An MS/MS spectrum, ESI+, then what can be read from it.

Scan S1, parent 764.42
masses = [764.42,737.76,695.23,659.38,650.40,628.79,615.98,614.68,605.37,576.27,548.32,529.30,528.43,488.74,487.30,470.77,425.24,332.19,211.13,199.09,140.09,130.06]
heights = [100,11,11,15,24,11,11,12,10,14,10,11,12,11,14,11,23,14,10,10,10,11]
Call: Ion C34H59N7NaO11+, likely [M+Na]+ of C34H59N7O11; structure open. This ion alone may not settle the call. Estimated probability 0.83. It comes off at 213 s.

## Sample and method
Source: Homo sapiens
MS platform: maXis
This injection: clinical group: cystic fibrosis; extract: ethyl acetate then methanol; method: Bruker maXis qTOF, positive mode, LC-MS/MS; material: sputum
Study: CF Sputum Samples Exacerbation Longitudinal
